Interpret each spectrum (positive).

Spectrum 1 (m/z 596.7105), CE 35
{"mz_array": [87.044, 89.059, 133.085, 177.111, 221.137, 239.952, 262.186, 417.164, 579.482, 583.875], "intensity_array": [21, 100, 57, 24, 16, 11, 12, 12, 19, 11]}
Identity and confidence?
No confident match or formula. The spectrum may be mixed. Observed at 0.9 min.

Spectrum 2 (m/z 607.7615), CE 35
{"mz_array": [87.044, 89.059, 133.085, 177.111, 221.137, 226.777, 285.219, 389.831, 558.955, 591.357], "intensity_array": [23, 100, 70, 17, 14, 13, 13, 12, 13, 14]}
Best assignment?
No confident match or formula. The spectrum may be mixed. Observed at 0.9 min.

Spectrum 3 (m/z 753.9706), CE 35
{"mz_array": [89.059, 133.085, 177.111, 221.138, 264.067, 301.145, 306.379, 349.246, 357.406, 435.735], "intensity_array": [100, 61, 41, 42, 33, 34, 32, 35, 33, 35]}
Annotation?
Not annotated. The spectrum may be mixed. Observed at 0.9 min.

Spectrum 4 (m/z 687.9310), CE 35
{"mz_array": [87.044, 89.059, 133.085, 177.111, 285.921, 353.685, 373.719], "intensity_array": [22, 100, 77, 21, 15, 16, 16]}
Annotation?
Not annotated. The spectrum may be mixed. Observed at 1.0 min.

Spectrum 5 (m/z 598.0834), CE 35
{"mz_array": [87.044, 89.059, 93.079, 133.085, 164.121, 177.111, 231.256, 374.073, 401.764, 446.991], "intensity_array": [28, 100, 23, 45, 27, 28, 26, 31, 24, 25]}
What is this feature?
Unknown. Observed at 1.0 min.

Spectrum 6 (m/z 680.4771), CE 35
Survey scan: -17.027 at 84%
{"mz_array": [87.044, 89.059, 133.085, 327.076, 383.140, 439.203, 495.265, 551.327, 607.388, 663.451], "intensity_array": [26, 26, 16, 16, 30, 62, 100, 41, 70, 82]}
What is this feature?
Tentative composition C42H67NO4P+. Observed at 1.0 min.

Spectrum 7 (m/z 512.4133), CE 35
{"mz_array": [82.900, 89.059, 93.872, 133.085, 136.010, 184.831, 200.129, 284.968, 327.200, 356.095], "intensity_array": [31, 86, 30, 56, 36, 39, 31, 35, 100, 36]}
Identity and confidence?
Likely formula C26H54O8 ([M+NH4]+, ion C26H58NO8+). The spectrum may be mixed. Observed at 1.0 min.

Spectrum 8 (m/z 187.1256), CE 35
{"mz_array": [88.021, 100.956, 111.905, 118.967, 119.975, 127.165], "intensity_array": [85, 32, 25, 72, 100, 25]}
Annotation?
Tentative composition C9H19N2S+. Much of the strong signal is not assigned to this ion. Observed at 1.0 min.

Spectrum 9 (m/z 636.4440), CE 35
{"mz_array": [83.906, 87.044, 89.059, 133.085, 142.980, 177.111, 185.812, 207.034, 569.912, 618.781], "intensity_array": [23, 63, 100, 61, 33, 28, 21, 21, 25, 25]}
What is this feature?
Not annotated. The spectrum may be mixed. Observed at 1.0 min.

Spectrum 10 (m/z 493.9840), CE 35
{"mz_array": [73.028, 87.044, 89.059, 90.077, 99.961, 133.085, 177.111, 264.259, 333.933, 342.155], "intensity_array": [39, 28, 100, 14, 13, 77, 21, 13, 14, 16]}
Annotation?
Not annotated. The spectrum may be mixed. Observed at 1.1 min.

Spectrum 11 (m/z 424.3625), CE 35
{"mz_array": [89.059, 102.052, 133.085, 239.148, 248.934, 274.890], "intensity_array": [96, 36, 60, 100, 34, 44], "label": ["", "", "", "C10H23O6+ (C12H27N lost)", "", ""]}
Best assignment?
[M+NH4]+ of C22H46O6; probably Laureth-5, CCCCCCCCCCCCOCCOCCOCCOCCOCCO or a near isomer. Class: Organooxygen compounds. Observed at 1.1 min.
Candidates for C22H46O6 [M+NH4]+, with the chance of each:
- 0.41 Laureth-5, CCCCCCCCCCCCOCCOCCOCCOCCOCCO
- 0.06 CCCCCCCCCCC(C)OCCOCCOCCOCCOCCO
- 0.04 CCCCCCCCC(C)CCOCCOCCOCCOCCOCCO
- 0.49 something else

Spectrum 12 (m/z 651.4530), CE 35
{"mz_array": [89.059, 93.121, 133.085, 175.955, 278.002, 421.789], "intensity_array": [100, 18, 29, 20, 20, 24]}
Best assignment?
Unassigned. Observed at 1.1 min.

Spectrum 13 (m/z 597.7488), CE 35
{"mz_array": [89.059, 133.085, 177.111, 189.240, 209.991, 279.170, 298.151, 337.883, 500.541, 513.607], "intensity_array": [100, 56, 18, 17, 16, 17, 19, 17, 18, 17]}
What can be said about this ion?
Unassigned. The spectrum may be mixed. Observed at 1.1 min.

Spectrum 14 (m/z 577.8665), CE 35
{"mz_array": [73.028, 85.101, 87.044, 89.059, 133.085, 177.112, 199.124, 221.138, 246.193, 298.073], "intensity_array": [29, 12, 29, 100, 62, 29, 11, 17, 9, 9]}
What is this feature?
No annotation. The spectrum may be mixed. Observed at 1.1 min.

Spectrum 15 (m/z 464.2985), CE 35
{"mz_array": [89.059, 90.926, 133.085, 177.111, 195.122, 225.165, 439.175, 447.403], "intensity_array": [100, 15, 58, 20, 21, 18, 18, 31], "label": ["", "", "", "", "C8H19O5+", "", "", ""]}
Best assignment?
Tentative composition C26H42NO6+. This scan alone may not settle the call. The spectrum may be mixed. Observed at 1.2 min.

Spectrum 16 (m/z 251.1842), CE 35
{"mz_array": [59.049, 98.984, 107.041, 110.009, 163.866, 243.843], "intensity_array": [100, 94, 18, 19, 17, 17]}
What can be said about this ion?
Ion formula C12H27O5+; adduct and structure open. This scan alone may not settle the call. Much of the strong signal is not assigned to this ion. Observed at 1.2 min.

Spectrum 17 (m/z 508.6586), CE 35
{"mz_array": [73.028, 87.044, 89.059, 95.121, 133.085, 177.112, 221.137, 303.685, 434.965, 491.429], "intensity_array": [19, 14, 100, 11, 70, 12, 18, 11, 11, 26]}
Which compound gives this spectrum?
No confident match or formula. The spectrum may be mixed. Observed at 1.2 min.

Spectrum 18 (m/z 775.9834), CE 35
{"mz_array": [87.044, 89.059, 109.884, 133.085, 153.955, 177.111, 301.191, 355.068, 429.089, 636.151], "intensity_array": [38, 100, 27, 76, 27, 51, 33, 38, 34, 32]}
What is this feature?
Unknown. The spectrum may be mixed. Observed at 1.2 min.

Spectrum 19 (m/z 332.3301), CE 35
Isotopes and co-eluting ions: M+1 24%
{"mz_array": [63.074, 82.032, 91.054, 98.984, 240.268, 247.044, 284.931, 332.330], "intensity_array": [16, 20, 75, 17, 18, 19, 19, 100], "label": ["", "", "C7H7+", "", "C16H34N+ (C7H8 lost)", "", "", "precursor"]}
Which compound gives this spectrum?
Tentatively Benzyl-dimethyl-tetradecylammonium, CCCCCCCCCCCCCC[N+](C)(C)Cc1ccccc1 or a related isomer (C23H42N, [M]+). Class: Benzene and substituted derivatives. Observed at 1.2 min.
Candidates, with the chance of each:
- 0.64 Benzyl-dimethyl-tetradecylammonium, CCCCCCCCCCCCCC[N+](C)(C)Cc1ccccc1 as [M]+
- 0.06 Piptamine(antibiotic), CCCCCCCCCCCCCCCN(C)Cc1ccccc1 as [M+H]+
- 0.05 N-benzylhexadecan-1-amine, CCCCCCCCCCCCCCCCNCc1ccccc1 as [M+H]+
- 0.25 something else

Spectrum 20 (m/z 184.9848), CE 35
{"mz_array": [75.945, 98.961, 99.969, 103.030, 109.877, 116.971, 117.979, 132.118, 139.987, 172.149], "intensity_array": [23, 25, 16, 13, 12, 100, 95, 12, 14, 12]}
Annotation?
Likely inorganic or metal-containing ion. Observed at 1.2 min.

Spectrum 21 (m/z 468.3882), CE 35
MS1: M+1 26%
{"mz_array": [82.926, 85.948, 89.059, 105.893, 133.085, 165.799, 166.877, 283.174, 360.341, 425.096], "intensity_array": [25, 22, 100, 31, 41, 27, 27, 57, 29, 26], "label": ["", "", "", "", "", "", "", "C12H27O7+ (C12H27N lost)", "", ""]}
Annotation?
Likely formula C24H50O7 ([M+NH4]+, ion C24H54NO7+). Class: Organooxygen compounds. This scan alone may not settle the call. Observed at 1.3 min.
Candidates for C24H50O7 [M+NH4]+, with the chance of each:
- 0.10 Hexaethylene glycol monododecyl ether, CCCCCCCCCCCCOCCOCCOCCOCCOCCOCCO
- 0.07 CCCCCCCCCCC(C)OCCOCCOCCOCCOCCOCCO (in silico)
- 0.03 CC(C)CC(C)CC(CC(C)C)OCCOCCOCCOCCOCCOCCO
- 0.80 something else

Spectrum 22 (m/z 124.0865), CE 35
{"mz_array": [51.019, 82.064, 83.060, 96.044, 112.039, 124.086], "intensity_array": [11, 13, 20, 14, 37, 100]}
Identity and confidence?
Ion formula C6H10N3+; adduct and structure open. The spectrum may be mixed. Observed at 1.3 min.

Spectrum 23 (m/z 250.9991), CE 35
{"mz_array": [59.049, 81.087, 89.022, 98.984, 184.028], "intensity_array": [98, 17, 15, 100, 14], "label": ["C3H7O+ (C3H7Cl2O3P lost)", "", "", "", ""]}
Annotation?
Likely Bis-(1-chloro-2-propyl) phosphate, CC(CCl)OP(=O)(O)OC(C)CCl (C6H13Cl2O4P, [M+H]+). The spectrum may be mixed. Observed at 1.3 min.
Candidates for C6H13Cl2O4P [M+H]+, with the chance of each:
- 0.70 Bis-(1-chloro-2-propyl) phosphate, CC(CCl)OP(=O)(O)OC(C)CCl
- 0.30 something else

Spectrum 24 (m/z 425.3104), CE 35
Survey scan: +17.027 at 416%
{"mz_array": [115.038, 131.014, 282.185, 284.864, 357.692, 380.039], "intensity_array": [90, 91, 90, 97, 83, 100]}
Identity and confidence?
Tentative composition C21H45O8+. This scan alone may not settle the call. Much of the strong signal is not assigned to this ion. Observed at 1.3 min.

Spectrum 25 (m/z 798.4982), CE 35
{"mz_array": [89.059, 124.125, 133.085, 223.907, 327.204, 365.368, 418.930, 611.433], "intensity_array": [100, 44, 98, 69, 65, 75, 64, 63], "label": ["C4H9O2+", "", "C6H13O3+", "", "", "", "", "C31H63O11+ (C11H9NO2 lost)"]}
What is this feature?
Tentatively Saikosaponin A, CC1OC(OC2CCC3(C)C(CCC4(C)C3C=CC35OCC6(CCC(C)(C)CC63)C(O)CC45C)C2(C)CO)C(O)C(OC2OC(CO)C(O)C(O)C2O)C1O or a related isomer (C42H68O13, [M+NH4]+). The spectrum may be mixed. Observed at 1.3 min.

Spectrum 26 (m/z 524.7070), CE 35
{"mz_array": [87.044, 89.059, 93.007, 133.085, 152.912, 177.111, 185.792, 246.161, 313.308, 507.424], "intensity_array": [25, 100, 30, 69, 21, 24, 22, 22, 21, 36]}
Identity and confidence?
Not annotated. The spectrum may be mixed. Observed at 1.4 min.

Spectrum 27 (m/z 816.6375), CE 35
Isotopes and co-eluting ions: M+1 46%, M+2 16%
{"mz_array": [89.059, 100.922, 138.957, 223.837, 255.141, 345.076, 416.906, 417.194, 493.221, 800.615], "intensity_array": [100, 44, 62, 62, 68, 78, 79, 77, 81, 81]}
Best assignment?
Tentative composition C42H90NO13+. This scan alone may not settle the call. Much of the strong signal is not assigned to this ion. Observed at 1.4 min.

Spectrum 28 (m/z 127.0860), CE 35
{"mz_array": [53.038, 54.042, 55.028, 85.076, 105.098, 125.095], "intensity_array": [16, 13, 10, 100, 10, 9], "label": ["C4H5+ (C2H6N2O lost)", "", "", "C4H9N2+ (C2H2O lost)", "", ""]}
What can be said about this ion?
Likely formula C6H10N2O ([M+H]+, ion C6H11N2O+). The spectrum may be mixed. Observed at 1.4 min.

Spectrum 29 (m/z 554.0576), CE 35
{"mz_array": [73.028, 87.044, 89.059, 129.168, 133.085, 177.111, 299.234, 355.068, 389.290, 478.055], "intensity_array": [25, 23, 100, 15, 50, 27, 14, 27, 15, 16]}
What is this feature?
Not annotated. The spectrum may be mixed. Observed at 1.4 min.

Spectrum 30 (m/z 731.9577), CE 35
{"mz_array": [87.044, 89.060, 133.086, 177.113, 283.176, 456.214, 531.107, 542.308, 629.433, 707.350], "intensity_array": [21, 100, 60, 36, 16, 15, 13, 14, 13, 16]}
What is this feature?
Unassigned. The spectrum may be mixed. Observed at 1.4 min.

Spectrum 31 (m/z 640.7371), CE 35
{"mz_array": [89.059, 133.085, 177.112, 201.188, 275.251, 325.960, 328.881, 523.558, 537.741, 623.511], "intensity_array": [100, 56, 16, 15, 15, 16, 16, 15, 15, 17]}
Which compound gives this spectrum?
Unassigned. The spectrum may be mixed. Observed at 1.4 min.

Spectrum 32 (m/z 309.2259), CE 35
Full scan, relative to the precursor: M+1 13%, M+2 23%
{"mz_array": [59.049, 133.045, 148.933, 163.904, 227.022], "intensity_array": [100, 25, 22, 23, 23], "label": ["C3H7O+", "", "", "", ""]}
Best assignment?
Tentatively PPG (5), CC(O)COC(C)COC(C)COC(C)COC(C)CO (C15H32O6, [M+H]+). Observed at 1.4 min.
Candidates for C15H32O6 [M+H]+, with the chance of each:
- 0.51 PPG (5), CC(O)COC(C)COC(C)COC(C)COC(C)CO
- 0.49 something else

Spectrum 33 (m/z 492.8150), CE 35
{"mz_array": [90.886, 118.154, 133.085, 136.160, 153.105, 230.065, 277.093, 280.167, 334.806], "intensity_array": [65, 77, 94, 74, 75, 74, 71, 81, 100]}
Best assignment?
Likely inorganic or metal-containing ion. This scan alone may not settle the call. The spectrum may be mixed. Observed at 1.4 min.

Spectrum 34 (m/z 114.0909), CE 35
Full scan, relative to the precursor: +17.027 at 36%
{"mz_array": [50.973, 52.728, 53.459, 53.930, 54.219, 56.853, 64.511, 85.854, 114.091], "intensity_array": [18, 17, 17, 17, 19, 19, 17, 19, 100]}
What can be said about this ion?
Ion formula C6H12NO+; adduct and structure open. This scan alone may not settle the call. Much of the strong signal is not assigned to this ion. Observed at 1.5 min.

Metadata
Organism: Homo sapiens
Acquired on: Obitrap ID-X Tribrid
Decomposition stage: Fresh
Material: tibial bone
Time: 2-10 days (fresh, pre-placement)
Clinical group: deceased body donor
Method: HILIC, positive ESI, metabolomics
Data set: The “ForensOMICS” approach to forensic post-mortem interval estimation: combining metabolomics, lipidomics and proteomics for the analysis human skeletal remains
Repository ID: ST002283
